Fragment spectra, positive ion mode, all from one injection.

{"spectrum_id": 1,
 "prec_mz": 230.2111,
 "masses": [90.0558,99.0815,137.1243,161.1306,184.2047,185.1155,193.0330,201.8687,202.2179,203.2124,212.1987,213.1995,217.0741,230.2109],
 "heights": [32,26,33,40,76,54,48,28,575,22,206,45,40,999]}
Mass differences fit CH2O2 to 184.2047. Ion formula C13H28NO2+; adduct and structure open. This scan alone may not settle the call. Observed at 3.6 min.

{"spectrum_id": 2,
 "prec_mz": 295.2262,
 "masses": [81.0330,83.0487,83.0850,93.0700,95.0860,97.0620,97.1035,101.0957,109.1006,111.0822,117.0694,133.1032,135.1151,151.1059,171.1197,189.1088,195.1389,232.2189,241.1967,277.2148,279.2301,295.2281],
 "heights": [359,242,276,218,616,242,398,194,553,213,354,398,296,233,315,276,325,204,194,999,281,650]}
Mass differences fit H2O to 277.2148. Low-mass fragments fit 109.1006 C8H13+, 101.0957 C6H13O+, 93.0700 C7H9+, 83.0850 C6H11+, 83.0487 C5H7O+, 81.0330 C5H5O+. No formula scored well. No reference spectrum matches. Observed at 3.6 min.

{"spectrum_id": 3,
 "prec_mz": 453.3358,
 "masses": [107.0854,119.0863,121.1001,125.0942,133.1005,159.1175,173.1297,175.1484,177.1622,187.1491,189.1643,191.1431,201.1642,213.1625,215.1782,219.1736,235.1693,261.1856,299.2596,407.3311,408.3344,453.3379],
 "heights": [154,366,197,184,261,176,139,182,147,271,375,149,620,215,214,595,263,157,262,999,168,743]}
Low-mass fragments fit 133.1005 C10H13+, 121.1001 C9H13+, 107.0854 C8H11+. No formula scored well. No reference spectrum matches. Observed at 3.6 min.

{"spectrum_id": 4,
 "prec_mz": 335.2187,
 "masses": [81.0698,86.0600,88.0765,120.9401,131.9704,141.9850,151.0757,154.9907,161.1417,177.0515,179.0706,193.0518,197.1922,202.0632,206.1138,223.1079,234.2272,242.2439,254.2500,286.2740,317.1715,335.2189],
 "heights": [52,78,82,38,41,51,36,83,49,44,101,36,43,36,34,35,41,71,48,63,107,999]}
Tentative composition C18H32NaO4+. This scan alone may not settle the call. Observed at 3.6 min.

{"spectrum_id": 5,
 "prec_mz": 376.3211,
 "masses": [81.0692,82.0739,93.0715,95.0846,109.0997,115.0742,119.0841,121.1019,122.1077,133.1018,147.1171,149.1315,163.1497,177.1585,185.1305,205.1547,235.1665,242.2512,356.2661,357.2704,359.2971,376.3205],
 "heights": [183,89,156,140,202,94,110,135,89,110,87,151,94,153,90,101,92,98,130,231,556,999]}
Peaks explained: 149.1315 C11H17+, 81.0692 C6H9+. Tentative composition C24H42NO2+. Observed at 3.6 min.

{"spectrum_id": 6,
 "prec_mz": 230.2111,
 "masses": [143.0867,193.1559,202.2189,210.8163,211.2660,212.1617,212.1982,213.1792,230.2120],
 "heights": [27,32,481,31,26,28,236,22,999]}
Ion formula C13H28NO2+; adduct and structure open. This scan alone may not settle the call. Observed at 3.6 min.

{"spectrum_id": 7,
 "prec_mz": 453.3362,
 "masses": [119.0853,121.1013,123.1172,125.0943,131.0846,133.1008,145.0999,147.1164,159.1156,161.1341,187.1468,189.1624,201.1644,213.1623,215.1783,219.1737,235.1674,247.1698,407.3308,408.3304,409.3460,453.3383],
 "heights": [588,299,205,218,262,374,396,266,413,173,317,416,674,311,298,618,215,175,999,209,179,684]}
Mass differences fit CO2 to 409.3460, CH2O2 to 407.3308. Low-mass fragments fit 159.1156 C12H15+, 147.1164 C11H15+, 133.1008 C10H13+, 131.0846 C10H11+, 121.1013 C9H13+, 119.0853 C9H11+. No formula scored well. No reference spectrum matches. Observed at 3.6 min.

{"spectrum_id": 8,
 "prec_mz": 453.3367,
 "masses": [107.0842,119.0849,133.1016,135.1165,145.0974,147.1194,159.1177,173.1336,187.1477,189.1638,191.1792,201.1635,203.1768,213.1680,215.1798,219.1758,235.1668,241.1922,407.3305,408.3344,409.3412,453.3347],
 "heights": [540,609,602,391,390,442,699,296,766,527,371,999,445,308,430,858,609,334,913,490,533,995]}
Mass differences fit CH2O2 to 407.3305. Tentative composition C30H45O3+. The call may need more than this one scan. Observed at 3.6 min.

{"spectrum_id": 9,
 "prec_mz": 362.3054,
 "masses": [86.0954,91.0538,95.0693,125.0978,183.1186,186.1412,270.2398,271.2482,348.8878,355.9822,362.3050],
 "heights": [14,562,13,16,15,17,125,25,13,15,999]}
Ion formula C23H40NO2+; adduct and structure open. This scan alone may not settle the call. Confidence 0.96. Observed at 3.5 min.

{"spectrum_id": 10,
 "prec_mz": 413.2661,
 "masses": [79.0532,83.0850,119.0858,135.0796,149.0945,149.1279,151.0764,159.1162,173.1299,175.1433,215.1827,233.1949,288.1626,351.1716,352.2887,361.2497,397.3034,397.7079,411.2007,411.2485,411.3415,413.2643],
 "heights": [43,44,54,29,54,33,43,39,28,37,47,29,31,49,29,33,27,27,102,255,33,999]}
Tentative composition C24H38NaO4+. Observed at 3.5 min.

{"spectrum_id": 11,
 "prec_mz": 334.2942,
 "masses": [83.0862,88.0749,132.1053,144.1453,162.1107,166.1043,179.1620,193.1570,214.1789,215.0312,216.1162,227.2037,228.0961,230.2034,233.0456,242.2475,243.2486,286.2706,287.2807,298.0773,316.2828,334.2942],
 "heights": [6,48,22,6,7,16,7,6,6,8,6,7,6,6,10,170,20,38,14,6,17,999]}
Mass differences fit H2O to 316.2828. Tentative composition C18H40NO4+. This scan alone may not settle the call. Confidence 0.76. Observed at 3.7 min.

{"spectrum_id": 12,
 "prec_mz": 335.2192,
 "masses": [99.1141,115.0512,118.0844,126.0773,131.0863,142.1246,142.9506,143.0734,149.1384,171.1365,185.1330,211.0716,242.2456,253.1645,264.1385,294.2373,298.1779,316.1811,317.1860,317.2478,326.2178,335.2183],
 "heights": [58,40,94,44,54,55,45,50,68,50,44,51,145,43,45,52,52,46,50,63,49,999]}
Tentative composition C18H32NaO4+. This scan alone may not settle the call. Observed at 3.7 min.

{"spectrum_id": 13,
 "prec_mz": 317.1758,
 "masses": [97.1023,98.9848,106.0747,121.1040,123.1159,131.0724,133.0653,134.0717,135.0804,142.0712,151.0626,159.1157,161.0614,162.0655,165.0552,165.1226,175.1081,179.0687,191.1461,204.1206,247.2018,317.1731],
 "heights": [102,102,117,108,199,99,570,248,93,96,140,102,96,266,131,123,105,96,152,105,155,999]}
Tentative composition C19H25O4+. This scan alone may not settle the call. Observed at 3.5 min.

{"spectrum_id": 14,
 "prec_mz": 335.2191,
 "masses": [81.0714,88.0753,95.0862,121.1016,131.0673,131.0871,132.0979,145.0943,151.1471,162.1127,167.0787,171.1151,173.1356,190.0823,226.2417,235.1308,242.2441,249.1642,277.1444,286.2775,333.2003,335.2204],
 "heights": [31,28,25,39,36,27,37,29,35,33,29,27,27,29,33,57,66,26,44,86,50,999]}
Low-mass fragments fit 151.1471 C11H19+, 88.0753 C4H10NO+. No formula scored well. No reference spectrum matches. Observed at 3.7 min.

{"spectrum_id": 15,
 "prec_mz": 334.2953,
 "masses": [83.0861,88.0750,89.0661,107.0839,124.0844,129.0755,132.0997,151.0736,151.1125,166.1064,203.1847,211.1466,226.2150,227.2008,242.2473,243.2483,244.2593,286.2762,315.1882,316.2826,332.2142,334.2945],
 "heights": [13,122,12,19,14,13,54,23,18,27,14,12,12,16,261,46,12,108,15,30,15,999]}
Tentative composition C18H40NO4+. This scan alone may not settle the call. Confidence 0.78. Observed at 3.6 min.

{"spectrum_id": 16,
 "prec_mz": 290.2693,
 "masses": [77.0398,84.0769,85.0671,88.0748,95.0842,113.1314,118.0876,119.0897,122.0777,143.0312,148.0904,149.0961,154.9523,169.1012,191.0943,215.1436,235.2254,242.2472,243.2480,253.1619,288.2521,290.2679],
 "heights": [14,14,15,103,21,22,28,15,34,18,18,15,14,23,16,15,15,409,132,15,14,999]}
Likely formula C16H35NO3 ([M+H]+, ion C16H36NO3+). This scan alone may not settle the call. Confidence 0.77. Observed at 3.7 min.

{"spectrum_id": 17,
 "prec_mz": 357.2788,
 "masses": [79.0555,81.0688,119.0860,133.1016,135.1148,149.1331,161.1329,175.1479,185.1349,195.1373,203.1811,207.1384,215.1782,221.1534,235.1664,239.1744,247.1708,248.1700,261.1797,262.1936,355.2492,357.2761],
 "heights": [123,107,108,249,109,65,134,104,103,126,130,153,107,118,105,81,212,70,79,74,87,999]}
Ion formula C24H37O2+; adduct and structure open. Observed at 3.6 min.

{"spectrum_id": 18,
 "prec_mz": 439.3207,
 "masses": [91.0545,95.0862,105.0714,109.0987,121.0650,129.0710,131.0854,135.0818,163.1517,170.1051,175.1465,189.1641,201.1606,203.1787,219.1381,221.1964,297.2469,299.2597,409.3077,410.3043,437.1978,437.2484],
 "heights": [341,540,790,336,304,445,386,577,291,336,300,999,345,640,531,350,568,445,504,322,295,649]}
Mass differences fit CH2O to 409.3077. Tentative composition C29H43O3+. Observed at 3.7 min.

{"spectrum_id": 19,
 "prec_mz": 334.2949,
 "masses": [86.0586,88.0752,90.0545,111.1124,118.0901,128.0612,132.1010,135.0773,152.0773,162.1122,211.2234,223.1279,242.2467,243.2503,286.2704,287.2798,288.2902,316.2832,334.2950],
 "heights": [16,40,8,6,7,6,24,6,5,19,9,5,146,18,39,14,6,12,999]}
Likely formula C18H39NO4 ([M+H]+, ion C18H40NO4+). Confidence 0.84. Observed at 3.7 min.
Chance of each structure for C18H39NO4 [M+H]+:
  CCCCCCCCCCCC[N+]([O-])(CCO)CCOCCO (in silico), p=0.12
  3-[2,3-dihydroxypropyl(dodecyl)amino]propane-1,2-diol, CCCCCCCCCCCCN(CC(O)CO)CC(O)CO, p=0.12
  other, p=0.76

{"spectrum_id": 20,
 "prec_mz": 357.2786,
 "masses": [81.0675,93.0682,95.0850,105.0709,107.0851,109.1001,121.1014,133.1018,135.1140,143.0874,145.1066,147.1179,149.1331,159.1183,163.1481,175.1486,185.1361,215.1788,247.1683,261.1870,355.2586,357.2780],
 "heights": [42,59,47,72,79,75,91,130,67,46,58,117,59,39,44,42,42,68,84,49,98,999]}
Peaks explained: 247.1683 C16H23O2+, 121.1014 C9H13+. Ion formula C24H37O2+; adduct and structure open. Observed at 3.5 min.

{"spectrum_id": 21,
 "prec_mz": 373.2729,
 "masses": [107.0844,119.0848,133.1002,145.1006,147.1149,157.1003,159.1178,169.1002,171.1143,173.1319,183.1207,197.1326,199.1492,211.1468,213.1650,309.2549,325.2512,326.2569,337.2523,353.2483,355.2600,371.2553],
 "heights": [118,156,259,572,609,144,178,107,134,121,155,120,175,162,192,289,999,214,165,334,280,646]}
Fragment formulas: 337.2523 C24H33O+, 325.2512 C23H33O+, 145.1006 C11H13+, 133.1002 C10H13+. Ion formula C24H37O3+; adduct and structure open. Observed at 3.5 min.

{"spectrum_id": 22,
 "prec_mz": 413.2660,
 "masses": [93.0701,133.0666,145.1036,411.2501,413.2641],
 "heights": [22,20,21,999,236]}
Ion formula C24H38NaO4+; adduct and structure open. This ion alone may not settle the call. Observed at 3.5 min.

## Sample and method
Species: Homo sapiens
Instrument: maXis
Study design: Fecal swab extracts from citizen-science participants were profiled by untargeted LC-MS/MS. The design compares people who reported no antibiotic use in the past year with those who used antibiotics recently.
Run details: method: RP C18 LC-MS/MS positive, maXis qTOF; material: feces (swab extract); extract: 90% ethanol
Title: AMG 500 antibiotics 09222016
Tags: Fecal, American Gut, antibiotic
MassIVE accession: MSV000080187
